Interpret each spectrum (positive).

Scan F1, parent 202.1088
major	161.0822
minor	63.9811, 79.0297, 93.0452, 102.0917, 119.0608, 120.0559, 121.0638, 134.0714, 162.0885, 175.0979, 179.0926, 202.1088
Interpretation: Small ions: 161.0822 C8H9N4+, 134.0714 C7H8N3+, 120.0559 C6H6N3+, 93.0452 C5H5N2+, 79.0297 C4H3N2+. Elutes at 630 s.

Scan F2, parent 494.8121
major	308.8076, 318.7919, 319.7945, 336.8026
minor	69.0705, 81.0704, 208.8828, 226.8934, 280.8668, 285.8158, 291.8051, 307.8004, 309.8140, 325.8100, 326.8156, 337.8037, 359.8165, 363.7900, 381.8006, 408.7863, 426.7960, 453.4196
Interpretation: Reads as inorganic or metal-containing ion. (p = 0.80). Elutes at 632 s.

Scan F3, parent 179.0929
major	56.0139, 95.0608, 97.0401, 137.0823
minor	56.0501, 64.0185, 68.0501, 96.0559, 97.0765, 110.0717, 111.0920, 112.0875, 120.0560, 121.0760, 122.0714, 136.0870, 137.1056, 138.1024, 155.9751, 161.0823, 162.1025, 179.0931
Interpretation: Small ions: 161.0823 C8H9N4+, 137.0823 C6H9N4+, 136.0870 C7H10N3+, 120.0560 C6H6N3+, 112.0875 C5H10N3+, 111.0920 C6H11N2+, 110.0717 C5H8N3+, 97.0765 C5H9N2+, 97.0401 C4H5N2O+, 96.0559 C4H6N3+, 95.0608 C5H7N2+, 68.0501 C4H6N+, 64.0185 C4H2N+. Elutes at 630 s.

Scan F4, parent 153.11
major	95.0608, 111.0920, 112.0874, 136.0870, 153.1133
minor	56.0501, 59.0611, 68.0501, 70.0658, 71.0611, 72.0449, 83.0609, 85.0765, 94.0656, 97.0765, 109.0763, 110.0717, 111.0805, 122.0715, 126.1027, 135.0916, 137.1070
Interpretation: Small ions: 85.0765 C4H9N2+, 71.0611 C3H7N2+, 70.0658 C4H8N+, 59.0611 C2H7N2+, 56.0501 C3H6N+. Commonly read as 70.0658 (proline immonium), though other structures fit. Elutes at 631 s.

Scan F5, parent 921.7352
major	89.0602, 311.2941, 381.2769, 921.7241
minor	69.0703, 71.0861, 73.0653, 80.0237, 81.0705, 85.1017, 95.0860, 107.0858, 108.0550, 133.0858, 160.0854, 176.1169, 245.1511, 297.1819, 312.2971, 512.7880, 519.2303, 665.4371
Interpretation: Small ions: 107.0858 C8H11+, 95.0860 C7H11+, 89.0602 C4H9O2+, 85.1017 C6H13+, 81.0705 C6H9+, 73.0653 C4H9O+, 71.0861 C5H11+, 69.0703 C5H9+. Commonly read as 89.0602 (polyethylene glycol unit), though other structures fit. Elutes at 631 s.

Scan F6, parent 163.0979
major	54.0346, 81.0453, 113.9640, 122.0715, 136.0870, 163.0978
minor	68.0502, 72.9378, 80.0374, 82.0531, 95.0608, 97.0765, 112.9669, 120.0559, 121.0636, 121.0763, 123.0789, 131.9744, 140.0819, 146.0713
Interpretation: Small ions: 146.0713 C8H8N3+, 136.0870 C7H10N3+, 122.0715 C6H8N3+, 121.0763 C7H9N2+, 95.0608 C5H7N2+, 81.0453 C4H5N2+. Elutes at 630 s.

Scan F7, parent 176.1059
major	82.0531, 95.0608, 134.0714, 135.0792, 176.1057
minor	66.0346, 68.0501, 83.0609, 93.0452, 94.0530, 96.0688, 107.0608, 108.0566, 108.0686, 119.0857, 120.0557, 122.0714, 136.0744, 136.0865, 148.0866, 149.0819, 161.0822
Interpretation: Small ions: 161.0822 C8H9N4+, 148.0866 C8H10N3+, 134.0714 C7H8N3+, 120.0557 C6H6N3+, 107.0608 C6H7N2+, 68.0501 C4H6N+. Elutes at 629 s.

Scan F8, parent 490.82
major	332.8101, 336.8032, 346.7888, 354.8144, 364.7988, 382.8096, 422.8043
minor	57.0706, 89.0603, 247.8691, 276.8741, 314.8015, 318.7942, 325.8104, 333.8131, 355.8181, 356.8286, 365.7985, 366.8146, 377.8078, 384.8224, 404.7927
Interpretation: Reads as inorganic or metal-containing ion. (p = 0.80). Elutes at 631 s.

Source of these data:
Organism: Euphorbiaceae
Acquired on: Q-Exactive Plus
Preparation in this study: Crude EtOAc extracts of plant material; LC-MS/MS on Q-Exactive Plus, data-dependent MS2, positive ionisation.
Setting: New Caledonia
Extract: ethyl acetate
Method: Q-Exactive Plus, ddMS2, positive mode
Material: plant crude extract
Study: New Caledonian Euphorbiaceae part2
